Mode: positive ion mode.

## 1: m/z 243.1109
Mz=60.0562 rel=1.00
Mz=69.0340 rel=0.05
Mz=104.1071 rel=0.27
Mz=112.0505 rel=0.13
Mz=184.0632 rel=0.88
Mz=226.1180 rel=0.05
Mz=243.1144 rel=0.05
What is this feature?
Low-mass fragments fit 104.1071 C5H14NO+, 69.0340 C4H5O+. Possible markers: 104.1071 (choline). Tentative formulas, best first: C14H15N2O2+ (77% of fragment height). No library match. RT 89 s.

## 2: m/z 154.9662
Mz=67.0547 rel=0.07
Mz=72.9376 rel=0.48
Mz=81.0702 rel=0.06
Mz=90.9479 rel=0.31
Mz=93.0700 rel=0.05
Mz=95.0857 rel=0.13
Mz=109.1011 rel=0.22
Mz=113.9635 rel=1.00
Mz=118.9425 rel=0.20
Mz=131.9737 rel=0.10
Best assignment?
Reads as iron adduct ion (FeC4H5NO2+). Estimated probability 0.92. RT 23 s.

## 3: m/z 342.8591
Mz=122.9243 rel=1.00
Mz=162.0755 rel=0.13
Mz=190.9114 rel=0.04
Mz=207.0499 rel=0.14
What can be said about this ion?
Likely inorganic or metal-containing ion. Estimated probability 0.80. RT 75 s.

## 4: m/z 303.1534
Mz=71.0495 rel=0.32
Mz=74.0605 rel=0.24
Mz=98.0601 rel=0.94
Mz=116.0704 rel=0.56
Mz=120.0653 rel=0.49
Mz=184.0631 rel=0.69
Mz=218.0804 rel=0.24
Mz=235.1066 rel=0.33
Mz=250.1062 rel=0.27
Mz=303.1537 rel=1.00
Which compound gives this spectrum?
Ion formula C13H23N2O6+; adduct and structure open. Likely class: Carboxylic acids and derivatives. A better scan would help confirm this. Estimated probability 0.92. RT 87 s.
Fragment ions: m/z 303.1537 C13H23N2O6+ precursor; m/z 250.1062 C13H16NO4+ (loss of 2 H2O + NH3); m/z 235.1066 C12H15N2O3+ (loss of CH8O3); m/z 218.0804 C12H12NO3+ (loss of CH11NO3); m/z 184.0631 C11H8N2O+•; m/z 120.0653 C4H10NO3+ (loss of C9H13NO3); m/z 116.0704 C5H10NO2+ (loss of C8H13NO4); m/z 98.0601 C5H8NO+; m/z 74.0605 C3H8NO+; m/z 71.0495 C4H7O+

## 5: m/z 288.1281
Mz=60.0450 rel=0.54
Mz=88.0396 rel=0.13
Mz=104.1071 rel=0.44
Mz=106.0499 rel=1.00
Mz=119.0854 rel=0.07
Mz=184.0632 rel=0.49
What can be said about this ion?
Low-mass fragments fit 119.0854 C9H11+, 106.0499 C3H8NO3+, 104.1071 C5H14NO+, 88.0396 C3H6NO2+, 60.0450 C2H6NO+. Possible markers: 104.1071 (choline). Formula: undetermined. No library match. RT 88 s.

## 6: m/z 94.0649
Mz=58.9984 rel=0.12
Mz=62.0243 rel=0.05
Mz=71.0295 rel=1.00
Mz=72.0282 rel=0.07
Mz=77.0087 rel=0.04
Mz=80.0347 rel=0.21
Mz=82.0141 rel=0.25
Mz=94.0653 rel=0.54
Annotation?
Best ion formula, uncertain: C6H8N+. The call may need more than this one scan. Some main peaks are unassigned, so the spectrum may be mixed. RT 76 s.

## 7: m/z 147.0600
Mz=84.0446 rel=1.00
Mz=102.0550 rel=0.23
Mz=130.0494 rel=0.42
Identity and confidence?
Low-mass fragments fit 84.0446 C4H6NO+. Possible markers: 84.0446 (glutamate or glutamine fragment). Formula: undetermined. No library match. RT 89 s.

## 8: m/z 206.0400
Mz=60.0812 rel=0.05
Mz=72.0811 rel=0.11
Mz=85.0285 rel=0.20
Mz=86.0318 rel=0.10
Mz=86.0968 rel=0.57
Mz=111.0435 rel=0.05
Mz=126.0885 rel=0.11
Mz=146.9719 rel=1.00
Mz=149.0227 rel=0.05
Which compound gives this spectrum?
Formula: undetermined. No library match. RT 89 s.

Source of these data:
The study covers: Bacteria, Fungi
Instrument: Q Exactive Plus
Preparation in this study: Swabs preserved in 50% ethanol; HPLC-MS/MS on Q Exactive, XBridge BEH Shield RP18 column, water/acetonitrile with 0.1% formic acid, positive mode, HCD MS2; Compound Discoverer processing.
Material: building material coupon swab
Setting: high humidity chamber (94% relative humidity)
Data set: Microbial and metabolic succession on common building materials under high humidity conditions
